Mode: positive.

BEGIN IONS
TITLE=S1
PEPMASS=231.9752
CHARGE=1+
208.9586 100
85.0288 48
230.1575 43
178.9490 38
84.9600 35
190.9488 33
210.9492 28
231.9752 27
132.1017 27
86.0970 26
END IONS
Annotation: Likely inorganic or metal-containing ion. This scan alone may not settle the call. tR 0.5 min.

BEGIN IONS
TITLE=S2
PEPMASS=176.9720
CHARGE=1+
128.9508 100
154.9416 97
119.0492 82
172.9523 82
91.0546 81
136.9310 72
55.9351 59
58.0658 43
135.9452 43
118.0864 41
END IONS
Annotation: Reads as iron adduct ion (FeC4H6N2ONa+). tR 0.5 min.

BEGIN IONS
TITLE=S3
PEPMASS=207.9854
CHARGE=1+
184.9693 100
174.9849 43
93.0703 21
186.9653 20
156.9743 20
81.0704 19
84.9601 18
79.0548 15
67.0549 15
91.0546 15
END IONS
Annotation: Likely inorganic or metal-containing ion. This scan alone may not settle the call. tR 0.5 min.

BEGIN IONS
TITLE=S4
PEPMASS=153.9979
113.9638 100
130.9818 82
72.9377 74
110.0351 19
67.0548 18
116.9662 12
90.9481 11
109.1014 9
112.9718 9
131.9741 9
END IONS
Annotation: Likely inorganic or metal-containing ion. This scan alone may not settle the call. tR 0.5 min.

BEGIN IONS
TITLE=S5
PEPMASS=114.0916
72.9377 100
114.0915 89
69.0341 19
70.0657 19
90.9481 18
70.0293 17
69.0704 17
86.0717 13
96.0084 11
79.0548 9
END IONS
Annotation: Ion C6H12NO+, likely [M+H]+ of C6H11NO; structure open. tR 0.5 min.

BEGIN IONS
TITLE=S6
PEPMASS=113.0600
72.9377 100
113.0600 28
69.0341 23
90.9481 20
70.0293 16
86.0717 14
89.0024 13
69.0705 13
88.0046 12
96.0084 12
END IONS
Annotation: Best ion formula, uncertain: C6H9O2+. Possibly formed in the source. Some main peaks are unassigned, so the spectrum may be mixed. tR 0.5 min.

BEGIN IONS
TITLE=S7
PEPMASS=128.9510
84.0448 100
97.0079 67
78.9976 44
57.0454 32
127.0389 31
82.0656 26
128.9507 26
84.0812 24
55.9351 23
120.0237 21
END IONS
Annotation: No confident match or formula. tR 0.5 min.

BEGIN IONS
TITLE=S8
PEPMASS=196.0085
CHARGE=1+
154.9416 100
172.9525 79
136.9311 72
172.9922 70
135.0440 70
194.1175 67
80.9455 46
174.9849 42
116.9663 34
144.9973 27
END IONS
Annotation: Unassigned. tR 0.5 min.

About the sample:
Sample origin: Mus musculus
Acquired on: Q Exactive
Study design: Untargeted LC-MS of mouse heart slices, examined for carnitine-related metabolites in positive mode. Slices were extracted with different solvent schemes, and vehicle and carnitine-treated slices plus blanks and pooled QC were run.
Method: C8 column, positive mode, Q Exactive
Extract: methanol-water (1:1)
Latitude and longitude as deposited: 35.19 N, 97.44 W
Material: heart slices
Project: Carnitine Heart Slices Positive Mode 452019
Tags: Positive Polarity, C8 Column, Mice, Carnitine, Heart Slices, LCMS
